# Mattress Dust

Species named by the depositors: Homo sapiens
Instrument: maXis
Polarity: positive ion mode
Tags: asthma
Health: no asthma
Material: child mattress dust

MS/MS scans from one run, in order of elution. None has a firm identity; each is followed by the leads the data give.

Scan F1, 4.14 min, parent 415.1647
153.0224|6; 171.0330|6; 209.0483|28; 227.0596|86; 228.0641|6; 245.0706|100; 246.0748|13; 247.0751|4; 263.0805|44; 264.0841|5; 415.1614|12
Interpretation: Candidate ion formulas, none certain: C17H27N4O6S+ (100% of fragment height).

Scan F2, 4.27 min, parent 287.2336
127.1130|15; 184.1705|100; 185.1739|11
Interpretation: [M+H]+ of C15H30N2O3, probably carboxymethyl-dimethyl-[3-(octanoylamino)propyl]azanium, CCCCCCCC(=O)NCCC[N+](C)(C)CC(=O)[O-].
Ranked candidates for C15H30N2O3 [M+H]+: carboxymethyl-dimethyl-[3-(octanoylamino)propyl]azanium, CCCCCCCC(=O)NCCC[N+](C)(C)CC(=O)[O-] (0.82); none of these (0.18)
Annotated peaks: m/z 184.1705 C11H22NO+ (loss of C4H9NO2); m/z 127.1130 C8H15O+ (loss of C7H16N2O2)

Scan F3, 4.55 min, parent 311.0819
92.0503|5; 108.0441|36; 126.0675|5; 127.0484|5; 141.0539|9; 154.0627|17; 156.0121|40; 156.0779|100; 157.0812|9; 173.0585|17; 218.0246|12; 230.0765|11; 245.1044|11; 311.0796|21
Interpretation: [M+H]+ of C12H14N4O4S, probably Sulfadimethoxine, COc1cc(NS(=O)(=O)c2ccc(N)cc2)nc(OC)n1. Likely class: Benzene and substituted derivatives.
Ranked candidates for C12H14N4O4S [M+H]+: Sulfadimethoxine, COc1cc(NS(=O)(=O)c2ccc(N)cc2)nc(OC)n1 (0.78); sulphamoprine, COc1cc(OC)nc(NS(=O)(=O)c2ccc(N)cc2)n1 (0.09); Sulfadoxine, COc1ncnc(NS(=O)(=O)c2ccc(N)cc2)c1OC (0.05); none of these (0.08)
Annotated peaks: m/z 311.0796 C12H15N4O4S+ precursor; m/z 245.1044 C12H13N4O2+ (loss of H2O2S); m/z 156.0121 C6H6NO2S+ (loss of C6H9N3O2); m/z 141.0539 C7H9O3+ (loss of C5H6N4OS); m/z 127.0484 C5H7N2O2+ (loss of C7H8N2O2S); m/z 108.0441 C6H6NO+; m/z 92.0503 C6H6N+

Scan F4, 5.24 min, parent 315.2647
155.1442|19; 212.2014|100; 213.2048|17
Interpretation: Tentatively 2-[3-(decanoylamino)propyl-dimethylazaniumyl]acetate, CCCCCCCCCC(=O)NCCC[N+](C)(C)CC(=O)[O-] (C17H34N2O3, [M+H]+).
Ranked candidates for C17H34N2O3 [M+H]+: 2-[3-(decanoylamino)propyl-dimethylazaniumyl]acetate, CCCCCCCCCC(=O)NCCC[N+](C)(C)CC(=O)[O-] (0.54); none of these (0.46)
Annotated peaks: m/z 212.2014 C13H26NO+ (loss of C4H9NO2); m/z 155.1442 C10H19O+ (loss of C7H16N2O2)

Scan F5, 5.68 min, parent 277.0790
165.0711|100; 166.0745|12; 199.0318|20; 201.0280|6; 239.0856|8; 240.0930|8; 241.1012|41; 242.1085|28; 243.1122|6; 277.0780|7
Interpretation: [M+H-H2O]+ of C19H15ClO, probably (2-Chlorophenyl)diphenylmethanol, OC(c1ccccc1)(c1ccccc1)c1ccccc1Cl. Likely class: Triphenyl compounds.
Ranked candidates for C19H15ClO [M+H-H2O]+: (2-Chlorophenyl)diphenylmethanol, OC(c1ccccc1)(c1ccccc1)c1ccccc1Cl (0.76); none of these (0.24)
Annotated peaks: m/z 277.0780 C19H14Cl+ precursor; m/z 241.1012 C19H13+ (loss of HCl); m/z 199.0318 C13H8Cl+ (loss of C6H6); m/z 165.0711 C13H9+ (loss of C6H5Cl)

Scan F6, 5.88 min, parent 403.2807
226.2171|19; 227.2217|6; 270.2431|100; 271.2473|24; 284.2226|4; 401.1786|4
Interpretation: Ion formula probably C20H39N2O6+.
Ranked candidates for C20H38N2O6 [M+H]+: CCCCCCCCCCCC(=O)N(CCO)CCN(CC(=O)O)CC(=O)O (0.43); none of these (0.57)
Annotated peaks: m/z 284.2226 C16H30NO3+ (loss of C4H9NO3); m/z 270.2431 C16H32NO2+ (loss of C4H7NO4); m/z 226.2171 C14H28NO+ (loss of C6H11NO5)

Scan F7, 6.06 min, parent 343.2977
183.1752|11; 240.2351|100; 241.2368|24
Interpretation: Composition C19H39N2O3+; not identified further. This ion alone may not settle the call. Some main peaks are unassigned, so the spectrum may be mixed.

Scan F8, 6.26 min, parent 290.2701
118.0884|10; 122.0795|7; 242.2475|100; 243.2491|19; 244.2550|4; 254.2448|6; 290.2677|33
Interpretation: C16H36NO3+; most likely C16H35NO3 as [M+H]+. No structure assigned. Likely class: Organonitrogen compounds.
Ranked candidates for C16H35NO3 [M+H]+: N,N-bis(2-hydroxyethyl)dodecan-1-amine oxide, CCCCCCCCCCCC[N+]([O-])(CCO)CCO (0.46); none of these (0.54)
Annotated peaks: m/z 290.2677 C16H36NO3+ precursor; m/z 254.2448 C16H32NO+ (loss of 2 H2O); m/z 242.2475 C15H32NO+ (loss of CH4O2); m/z 122.0795 C4H12NO3+ (loss of C12H24)

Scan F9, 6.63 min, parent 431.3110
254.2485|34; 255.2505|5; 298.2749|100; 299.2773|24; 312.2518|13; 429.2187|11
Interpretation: [M+H]+ of C22H42N2O6; a weak lead is CCCCCCCCCCCCCC(=O)N(CCO)CCN(CC(=O)O)CC(=O)O or something close to it. Likely class: Carboxylic acids and derivatives.
Ranked candidates for C22H42N2O6 [M+H]+: CCCCCCCCCCCCCC(=O)N(CCO)CCN(CC(=O)O)CC(=O)O (0.68); none of these (0.32)
Annotated peaks: m/z 312.2518 C18H34NO3+ (loss of C4H9NO3); m/z 298.2749 C18H36NO2+ (loss of C4H7NO4); m/z 254.2485 C16H32NO+ (loss of C6H11NO5)

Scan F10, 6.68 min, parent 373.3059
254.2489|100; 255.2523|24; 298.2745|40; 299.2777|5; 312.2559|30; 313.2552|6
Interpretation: [M+H]+ of C20H40N2O4; a weak lead is CCCCCCCCCCCCCC(=O)NCCN(CCO)CC(=O)O or something close to it. Likely class: Carboxylic acids and derivatives.
Ranked candidates for C20H40N2O4 [M+H]+: CCCCCCCCCCCCCC(=O)NCCN(CCO)CC(=O)O (0.61); none of these (0.39)
Annotated peaks: m/z 312.2559 C18H34NO3+ (loss of C2H7NO); m/z 298.2745 C18H36NO2+ (loss of C2H5NO2); m/z 254.2489 C16H32NO+ (loss of C4H9NO3)

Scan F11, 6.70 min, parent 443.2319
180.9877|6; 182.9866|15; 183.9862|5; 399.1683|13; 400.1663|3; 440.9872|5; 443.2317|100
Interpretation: Composition C28H31N2O3+; not identified further.

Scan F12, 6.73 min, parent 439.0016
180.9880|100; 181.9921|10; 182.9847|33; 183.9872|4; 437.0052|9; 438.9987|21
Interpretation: Reads as inorganic or metal-containing ion.

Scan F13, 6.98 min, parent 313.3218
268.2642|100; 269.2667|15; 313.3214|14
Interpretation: Likely N-[3-(dimethylamino)propyl]tetradecanamide, CCCCCCCCCCCCCC(=O)NCCCN(C)C or a close isomer (C19H40N2O, [M+H]+). Likely class: Fatty Acyls.
Ranked candidates for C19H40N2O [M+H]+: N-[3-(dimethylamino)propyl]tetradecanamide, CCCCCCCCCCCCCC(=O)NCCCN(C)C (0.81); none of these (0.19)
Annotated peaks: m/z 313.3214 C19H41N2O+ precursor; m/z 268.2642 C17H34NO+ (loss of C2H7N)

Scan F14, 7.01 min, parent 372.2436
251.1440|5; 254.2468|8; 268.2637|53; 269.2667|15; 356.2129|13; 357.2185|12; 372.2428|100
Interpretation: Composition C25H30N3+; not identified further. This scan alone may not settle the call.

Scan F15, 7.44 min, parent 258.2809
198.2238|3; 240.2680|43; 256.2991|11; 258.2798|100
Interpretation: Ion formula probably C16H36NO+.
Annotated peaks: m/z 258.2798 C16H36NO+ precursor; m/z 240.2680 C16H34N+ (loss of H2O); m/z 198.2238 C13H28N+ (loss of C3H8O)

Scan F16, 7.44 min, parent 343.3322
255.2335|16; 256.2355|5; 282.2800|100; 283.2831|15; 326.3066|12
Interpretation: C20H43N2O2+; most likely C20H42N2O2 as [M+H]+. No structure assigned.
Ranked candidates for C20H42N2O2 [M+H]+: N-[2-(2-hydroxyethylamino)ethyl]hexadecanamide, CCCCCCCCCCCCCCCC(=O)NCCNCCO (0.30); CCCCCCCCCCCCCCCC(=O)N(CCN)CCO (in silico) (0.09); none of these (0.61)
Annotated peaks: m/z 326.3066 C20H40NO2+ (loss of NH3); m/z 282.2800 C18H36NO+ (loss of C2H7NO); m/z 255.2335 C16H31O2+ (loss of C4H12N2)

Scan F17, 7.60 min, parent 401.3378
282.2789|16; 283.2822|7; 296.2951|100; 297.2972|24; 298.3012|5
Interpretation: C22H45N2O4+; most likely C22H44N2O4 as [M+H]+. No structure assigned. This scan alone may not settle the call.
Ranked candidates for C22H44N2O4 [M+H]+: CCCCCCCCCCCCCCCC(=O)NCCN(CCO)CC(=O)O (0.38); none of these (0.62)
Annotated peaks: m/z 296.2951 C19H38NO+ (loss of C3H7NO3); m/z 282.2789 C18H36NO+ (loss of C4H9NO3)

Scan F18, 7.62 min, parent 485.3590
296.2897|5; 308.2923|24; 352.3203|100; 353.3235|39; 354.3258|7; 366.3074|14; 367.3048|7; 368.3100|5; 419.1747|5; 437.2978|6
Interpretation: Ion formula probably C26H49N2O6+.
Ranked candidates for C26H48N2O6 [M+H]+: CCCCCCCCC=CCCCCCCCC(=O)N(CCO)CCN(CC(=O)O)CC(=O)O (0.25); none of these (0.75)
Annotated peaks: m/z 437.2978 C24H41N2O5+ (loss of C2H8O); m/z 352.3203 C22H42NO2+ (loss of C4H7NO4); m/z 308.2923 C20H38NO+ (loss of C6H11NO5)

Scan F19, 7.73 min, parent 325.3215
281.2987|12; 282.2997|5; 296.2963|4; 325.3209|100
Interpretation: Composition C20H41N2O+; not identified further.

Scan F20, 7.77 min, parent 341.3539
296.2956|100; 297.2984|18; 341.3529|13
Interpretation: Likely N-[3-(dimethylamino)propyl]hexadecanamide, CCCCCCCCCCCCCCCC(=O)NCCCN(C)C or a close isomer (C21H44N2O, [M+H]+). Likely class: Fatty Acyls.
Ranked candidates for C21H44N2O [M+H]+: N-[3-(dimethylamino)propyl]hexadecanamide, CCCCCCCCCCCCCCCC(=O)NCCCN(C)C (0.74); none of these (0.26)
Annotated peaks: m/z 341.3529 C21H45N2O+ precursor; m/z 296.2956 C19H38NO+ (loss of C2H7N)

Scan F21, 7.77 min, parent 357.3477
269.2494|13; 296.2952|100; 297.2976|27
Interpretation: Ion formula probably C21H45N2O2+.
Ranked candidates for C21H44N2O2 [M+H]+: 3-(hexadecanoylamino)-N,N-dimethylpropan-1-amine oxide, CCCCCCCCCCCCCCCC(=O)NCCC[N+](C)(C)[O-] (0.23); none of these (0.77)
Annotated peaks: m/z 296.2952 C19H38NO+ (loss of C2H7NO); m/z 269.2494 C17H33O2+ (loss of C4H12N2)

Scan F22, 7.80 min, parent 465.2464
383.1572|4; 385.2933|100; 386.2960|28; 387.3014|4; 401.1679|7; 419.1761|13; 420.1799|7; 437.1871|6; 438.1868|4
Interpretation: [M+Na]+ of C20H42O8S; a weak lead is CCCCCCCCCCCCOCCOCCOCCOCCOS(=O)(=O)O or something close to it.
Ranked candidates for C20H42O8S [M+Na]+: CCCCCCCCCCCCOCCOCCOCCOCCOS(=O)(=O)O (0.66); none of these (0.34)
Annotated peaks: m/z 385.2933 C20H42NaO5+ (loss of SO3)

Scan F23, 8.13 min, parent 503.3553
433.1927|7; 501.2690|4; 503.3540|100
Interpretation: Ion formula probably C27H51O8+. This ion alone may not settle the call.

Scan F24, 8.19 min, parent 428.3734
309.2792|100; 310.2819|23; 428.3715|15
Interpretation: [M]+ of C25H50NO4; a weak lead is CCCCCCCCC=CCCCCCCCC(=O)OCC[N+](C)(CCO)CCO or something close to it.
Ranked candidates for C25H50NO4 [M]+: CCCCCCCCC=CCCCCCCCC(=O)OCC[N+](C)(CCO)CCO (0.59); none of these (0.41)
Annotated peaks: m/z 428.3715 C25H50NO4+ precursor; m/z 309.2792 C20H37O2+ (loss of C5H13NO2)

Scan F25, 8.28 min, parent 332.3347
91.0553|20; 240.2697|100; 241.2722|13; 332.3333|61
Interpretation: C23H42N+; most likely C23H42N as [M]+. No structure assigned. This scan alone may not settle the call.
Ranked candidates for C23H42N [M]+: dodecyl-[(4-ethylphenyl)methyl]-dimethylazanium, CCCCCCCCCCCC[N+](C)(C)Cc1ccc(CC)cc1 (0.47); none of these (0.53)
Annotated peaks: m/z 332.3333 C23H42N+ precursor; m/z 240.2697 C16H34N+ (loss of C7H8); m/z 91.0553 C7H7+

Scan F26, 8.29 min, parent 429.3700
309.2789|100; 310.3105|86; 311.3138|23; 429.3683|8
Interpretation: Likely CCCCCCCCCCCCCCCCCC(=O)NCCN(CCO)CC(=O)O or a close isomer (C24H48N2O4, [M+H]+). Likely class: Carboxylic acids and derivatives.
Ranked candidates for C24H48N2O4 [M+H]+: CCCCCCCCCCCCCCCCCC(=O)NCCN(CCO)CC(=O)O (0.73); none of these (0.27)
Annotated peaks: m/z 429.3683 C24H49N2O4+ precursor; m/z 310.3105 C20H40NO+ (loss of C4H9NO3); m/z 309.2789 C20H37O2+ (loss of C4H12N2O2)

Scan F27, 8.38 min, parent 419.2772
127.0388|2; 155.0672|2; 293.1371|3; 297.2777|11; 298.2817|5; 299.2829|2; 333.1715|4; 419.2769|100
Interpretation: Ion formula probably C23H40NaO5+. This ion alone may not settle the call.
Annotated peaks: m/z 419.2769 C23H40NaO5+ precursor; m/z 297.2777 C19H37O2+ (loss of C4H3NaO3); m/z 293.1371 C14H22NaO5+ (loss of C9H18); m/z 155.0672 C6H12NaO3+; m/z 127.0388 C6H7O3+

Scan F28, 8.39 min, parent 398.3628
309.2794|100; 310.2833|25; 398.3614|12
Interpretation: [M]+ of C24H48NO3; a weak lead is CCCCCCCCC=CCCCCCCCC(=O)OCC[N+](C)(C)CCO or something close to it. Likely class: Fatty Acyls.
Ranked candidates for C24H48NO3 [M]+: CCCCCCCCC=CCCCCCCCC(=O)OCC[N+](C)(C)CCO (0.58); none of these (0.42)
Annotated peaks: m/z 398.3614 C24H48NO3+ precursor; m/z 309.2794 C20H37O2+ (loss of C4H11NO)

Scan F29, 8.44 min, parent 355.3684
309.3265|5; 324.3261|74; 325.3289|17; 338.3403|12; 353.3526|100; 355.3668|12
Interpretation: C22H47N2O+; most likely C22H46N2O as [M+H]+. No structure assigned.
